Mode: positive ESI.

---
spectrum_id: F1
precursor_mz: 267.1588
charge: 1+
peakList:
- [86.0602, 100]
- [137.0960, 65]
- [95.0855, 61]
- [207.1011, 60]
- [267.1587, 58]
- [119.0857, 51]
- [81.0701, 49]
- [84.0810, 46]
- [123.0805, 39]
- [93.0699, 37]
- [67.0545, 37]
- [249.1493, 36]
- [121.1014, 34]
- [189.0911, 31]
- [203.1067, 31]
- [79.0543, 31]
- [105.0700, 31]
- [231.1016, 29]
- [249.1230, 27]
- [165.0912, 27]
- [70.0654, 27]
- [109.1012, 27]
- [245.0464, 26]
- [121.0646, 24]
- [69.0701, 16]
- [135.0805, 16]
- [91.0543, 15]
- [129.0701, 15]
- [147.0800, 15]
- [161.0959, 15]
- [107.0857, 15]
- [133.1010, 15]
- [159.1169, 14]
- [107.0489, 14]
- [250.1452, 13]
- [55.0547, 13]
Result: Neutral losses: H2O to 249.1493, C6H10O4 to 121.1014. Low-mass fragments fit 159.1169 C12H15+, 137.0960 C9H13O+, 135.0805 C9H11O+, 133.1010 C10H13+, 123.0805 C8H11O+, 121.1014 C9H13+, 121.0646 C8H9O+, 119.0857 C9H11+, 109.1012 C8H13+, 107.0857 C8H11+, 107.0489 C7H7O+, 105.0700 C8H9+, 95.0855 C7H11+, 93.0699 C7H9+, 91.0543 C7H7+, 86.0602 C4H8NO+, 84.0810 C5H10N+, 81.0701 C6H9+, 79.0543 C6H7+, 70.0654 C4H8N+, 69.0701 C5H9+, 67.0545 C5H7+, 55.0547 C4H7+. Often a marker: 91.0543 (benzyl or tropylium), 84.0810 (lysine or pipecolate immonium), 70.0654 (proline immonium); isomers are possible. Formula: undetermined. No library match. tR 3.0 min.

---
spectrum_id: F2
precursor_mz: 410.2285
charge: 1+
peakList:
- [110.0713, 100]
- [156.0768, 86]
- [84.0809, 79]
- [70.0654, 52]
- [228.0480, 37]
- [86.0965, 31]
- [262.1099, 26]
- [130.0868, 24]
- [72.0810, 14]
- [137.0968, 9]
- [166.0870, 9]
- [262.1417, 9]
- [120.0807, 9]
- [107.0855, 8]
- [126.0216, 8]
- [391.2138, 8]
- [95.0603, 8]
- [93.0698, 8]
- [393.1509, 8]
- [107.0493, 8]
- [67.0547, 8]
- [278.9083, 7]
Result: Low-mass fragments fit 156.0768 C6H10N3O2+, 137.0968 C9H13O+, 130.0868 C6H12NO2+, 120.0807 C8H10N+, 110.0713 C5H8N3+, 107.0855 C8H11+, 107.0493 C7H7O+, 95.0603 C5H7N2+, 93.0698 C7H9+, 86.0965 C5H12N+, 84.0809 C5H10N+, 72.0810 C4H10N+, 70.0654 C4H8N+, 67.0547 C5H7+. Often a marker: 110.0713 (histidine immonium), 86.0965 (leucine or isoleucine immonium), 84.0809 (lysine or pipecolate immonium); isomers are possible. Ranked ion formulas (unconfirmed): C20H32N3O6+ (84% of fragment height). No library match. tR 2.9 min.

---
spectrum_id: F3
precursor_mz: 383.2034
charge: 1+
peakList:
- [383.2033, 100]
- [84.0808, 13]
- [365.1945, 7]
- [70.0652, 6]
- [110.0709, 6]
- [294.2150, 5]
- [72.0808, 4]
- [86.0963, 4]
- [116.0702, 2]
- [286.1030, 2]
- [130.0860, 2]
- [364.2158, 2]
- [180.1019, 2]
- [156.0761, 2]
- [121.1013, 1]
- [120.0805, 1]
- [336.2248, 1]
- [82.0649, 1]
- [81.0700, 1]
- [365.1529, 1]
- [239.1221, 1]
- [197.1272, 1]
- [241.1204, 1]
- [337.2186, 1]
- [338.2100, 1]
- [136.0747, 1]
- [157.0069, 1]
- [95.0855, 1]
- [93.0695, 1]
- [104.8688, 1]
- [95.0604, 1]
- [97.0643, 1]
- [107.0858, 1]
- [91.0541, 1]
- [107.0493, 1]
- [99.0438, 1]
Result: Low-mass fragments fit 156.0761 C6H10N3O2+, 121.1013 C9H13+, 120.0805 C8H10N+, 116.0702 C5H10NO2+, 110.0709 C5H8N3+, 107.0858 C8H11+, 107.0493 C7H7O+, 95.0855 C7H11+, 95.0604 C5H7N2+, 93.0695 C7H9+, 91.0541 C7H7+, 86.0963 C5H12N+, 84.0808 C5H10N+, 82.0649 C5H8N+, 81.0700 C6H9+, 72.0808 C4H10N+, 70.0652 C4H8N+. Often a marker: 110.0709 (histidine immonium), 86.0963 (leucine or isoleucine immonium), 84.0808 (lysine or pipecolate immonium); isomers are possible. Ranked ion formulas (unconfirmed): C16H27N6O5+ (89% of fragment height). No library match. tR 2.9 min.

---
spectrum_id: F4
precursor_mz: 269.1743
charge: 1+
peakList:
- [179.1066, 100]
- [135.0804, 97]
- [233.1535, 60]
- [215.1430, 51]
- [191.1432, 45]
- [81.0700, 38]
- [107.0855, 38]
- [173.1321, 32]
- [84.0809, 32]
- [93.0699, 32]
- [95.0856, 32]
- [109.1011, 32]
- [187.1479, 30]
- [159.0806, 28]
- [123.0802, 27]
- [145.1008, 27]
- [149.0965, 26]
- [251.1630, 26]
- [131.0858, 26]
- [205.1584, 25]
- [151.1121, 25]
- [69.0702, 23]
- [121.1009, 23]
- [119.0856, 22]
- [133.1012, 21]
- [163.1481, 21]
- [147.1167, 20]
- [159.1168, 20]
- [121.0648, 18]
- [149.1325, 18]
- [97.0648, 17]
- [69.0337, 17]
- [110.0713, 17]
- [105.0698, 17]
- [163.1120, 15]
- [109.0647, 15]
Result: Neutral losses: H2O to 251.1630, 2 H2O to 233.1535, 3 H2O to 215.1430, CH2O2 + H2O to 205.1584. Low-mass fragments fit 163.1481 C12H19+, 163.1120 C11H15O+, 151.1121 C10H15O+, 149.1325 C11H17+, 149.0965 C10H13O+, 147.1167 C11H15+, 135.0804 C9H11O+, 133.1012 C10H13+, 123.0802 C8H11O+, 121.1009 C9H13+, 121.0648 C8H9O+, 119.0856 C9H11+, 110.0713 C5H8N3+, 109.1011 C8H13+, 109.0647 C7H9O+, 107.0855 C8H11+, 105.0698 C8H9+, 97.0648 C6H9O+, 95.0856 C7H11+, 93.0699 C7H9+, 84.0809 C5H10N+, 81.0700 C6H9+, 69.0702 C5H9+, 69.0337 C4H5O+. Often a marker: 110.0713 (histidine immonium), 84.0809 (lysine or pipecolate immonium); isomers are possible. Formula: undetermined. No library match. tR 2.9 min.

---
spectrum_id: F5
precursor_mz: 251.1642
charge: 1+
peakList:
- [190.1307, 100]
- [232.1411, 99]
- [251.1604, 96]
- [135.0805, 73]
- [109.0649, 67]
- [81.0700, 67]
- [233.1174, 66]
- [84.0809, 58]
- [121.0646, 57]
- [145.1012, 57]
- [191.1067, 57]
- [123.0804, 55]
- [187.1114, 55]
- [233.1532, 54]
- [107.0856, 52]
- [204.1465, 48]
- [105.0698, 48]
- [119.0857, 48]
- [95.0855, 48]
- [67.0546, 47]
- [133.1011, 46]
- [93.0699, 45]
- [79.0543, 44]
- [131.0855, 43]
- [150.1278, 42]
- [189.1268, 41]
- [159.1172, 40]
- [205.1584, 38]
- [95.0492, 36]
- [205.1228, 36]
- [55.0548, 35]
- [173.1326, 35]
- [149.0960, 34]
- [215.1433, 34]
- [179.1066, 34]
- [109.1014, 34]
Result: Neutral losses: H2O to 233.1532, 2 H2O to 215.1433, CH2O2 to 205.1584, C2H6O to 205.1228. Low-mass fragments fit 173.1326 C13H17+, 159.1172 C12H15+, 149.0960 C10H13O+, 145.1012 C11H13+, 135.0805 C9H11O+, 133.1011 C10H13+, 131.0855 C10H11+, 123.0804 C8H11O+, 121.0646 C8H9O+, 119.0857 C9H11+, 109.1014 C8H13+, 109.0649 C7H9O+, 107.0856 C8H11+, 105.0698 C8H9+, 95.0855 C7H11+, 95.0492 C6H7O+, 93.0699 C7H9+, 84.0809 C5H10N+, 81.0700 C6H9+, 79.0543 C6H7+, 67.0546 C5H7+, 55.0548 C4H7+. Often a marker: 84.0809 (lysine or pipecolate immonium); isomers are possible. Formula: undetermined. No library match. tR 2.9 min.

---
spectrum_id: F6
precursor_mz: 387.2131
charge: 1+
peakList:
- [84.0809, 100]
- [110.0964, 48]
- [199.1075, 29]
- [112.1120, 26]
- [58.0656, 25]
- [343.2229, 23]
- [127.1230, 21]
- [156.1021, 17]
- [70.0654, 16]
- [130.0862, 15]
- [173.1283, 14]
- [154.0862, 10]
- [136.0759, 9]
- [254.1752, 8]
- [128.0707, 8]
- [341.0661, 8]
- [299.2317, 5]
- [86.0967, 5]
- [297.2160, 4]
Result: Neutral losses: CO2 to 343.2229. Low-mass fragments fit 173.1283 C8H17N2O2+, 156.1021 C8H14NO2+, 154.0862 C8H12NO2+, 136.0759 C8H10NO+, 130.0862 C6H12NO2+, 128.0707 C6H10NO2+, 127.1230 C7H15N2+, 112.1120 C7H14N+, 110.0964 C7H12N+, 86.0967 C5H12N+, 84.0809 C5H10N+, 70.0654 C4H8N+, 58.0656 C3H8N+. Often a marker: 84.0809 (lysine or pipecolate immonium), 70.0654 (proline immonium); isomers are possible. Ranked ion formulas (unconfirmed): C18H31N2O7+ (97% of fragment height). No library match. tR 3.0 min.

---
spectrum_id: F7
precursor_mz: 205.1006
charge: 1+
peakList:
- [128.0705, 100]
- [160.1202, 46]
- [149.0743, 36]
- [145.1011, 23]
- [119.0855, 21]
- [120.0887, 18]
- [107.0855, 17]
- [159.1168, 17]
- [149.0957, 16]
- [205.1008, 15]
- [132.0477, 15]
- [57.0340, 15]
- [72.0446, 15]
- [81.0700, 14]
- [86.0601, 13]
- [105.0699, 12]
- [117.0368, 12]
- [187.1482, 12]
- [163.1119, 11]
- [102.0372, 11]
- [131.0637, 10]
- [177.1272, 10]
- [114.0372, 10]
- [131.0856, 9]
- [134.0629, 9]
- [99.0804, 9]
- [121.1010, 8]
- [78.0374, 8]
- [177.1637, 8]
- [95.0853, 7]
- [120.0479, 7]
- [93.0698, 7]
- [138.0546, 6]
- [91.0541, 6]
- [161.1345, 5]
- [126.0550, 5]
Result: Ion C8H17N2O2S+, likely [M+H]+ of C8H16N2O2S; structure open. Class: Carboxylic acids and derivatives. Confidence 0.74. tR 2.9 min.
Fragment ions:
- m/z 57.0340 C3H5O+
- m/z 72.0446 C3H6NO+
- m/z 78.0374 C2H8NS+
- m/z 81.0700 C6H9+
- m/z 86.0601 C4H8NO+
- m/z 91.0541 C7H7+
- m/z 93.0698 C7H9+
- m/z 95.0853 C7H11+
- m/z 99.0804 C6H11O+
- m/z 102.0372 C4H8NS+
- m/z 105.0699 C8H9+
- m/z 107.0855 C8H11+ (H6N2O2S lost)
- m/z 114.0372 C5H8NS+ (C3H9NO2 lost)
- m/z 117.0368 C5H9OS+ (C3H8N2O lost)
- m/z 120.0479 C4H10NOS+ (C4H7NO lost)
- m/z 126.0550 C6H8NO2+ (C2H9NS lost)
- m/z 128.0705 C6H10NO2+ (C2H7NS lost)
- m/z 131.0637 C5H11N2S+ (C3H6O2 lost)
- m/z 132.0477 C5H10NOS+ (C3H7NO lost)
- m/z 134.0629 C5H12NOS+ (C3H5NO lost)
- m/z 149.0743 C5H13N2OS+ (C3H4O lost)
- m/z 205.1008 C8H17N2O2S+ precursor
Structure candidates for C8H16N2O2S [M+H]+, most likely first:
- CCC(=O)NCCC(=O)NCCS (in silico): 0.15
- something else: 0.85

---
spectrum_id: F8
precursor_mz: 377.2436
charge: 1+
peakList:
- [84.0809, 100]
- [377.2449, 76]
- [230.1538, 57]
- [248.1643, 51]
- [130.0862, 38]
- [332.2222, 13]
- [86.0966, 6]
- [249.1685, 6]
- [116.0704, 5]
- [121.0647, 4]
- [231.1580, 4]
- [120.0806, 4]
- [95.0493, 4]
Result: Neutral losses: CH3NO to 332.2222. Ranked ion formulas (unconfirmed): C21H33N2O4+ (93% of fragment height). If right, neutral C21H32N2O4, [M+H]+. If C21H33N2O4+: main product ions: 332.2222 C20H30NO3+, 248.1643 C15H22NO2+, 230.1538 C15H20NO+, 130.0862 C6H12NO2+, 121.0647 C8H9O+, 120.0806 C8H10N+, 116.0704 C5H10NO2+, 95.0493 C6H7O+, 86.0966 C5H12N+, 84.0809 C5H10N+. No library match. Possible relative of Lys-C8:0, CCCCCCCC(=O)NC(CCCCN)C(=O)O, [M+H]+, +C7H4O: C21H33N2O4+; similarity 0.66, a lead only. tR 2.9 min.

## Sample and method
Organism: Mus musculus
Acquired on: Q Exactive
Extract: methanol-water (1:1)
Time: post stress
Latitude and longitude as deposited: 42.06 N, 87.67 W
Treatment: MV
Method: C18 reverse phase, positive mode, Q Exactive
Strain: C57BL/6N
Sleep: ad libitum
Material: stool
Data set: ONR Primary - Stool
Accession: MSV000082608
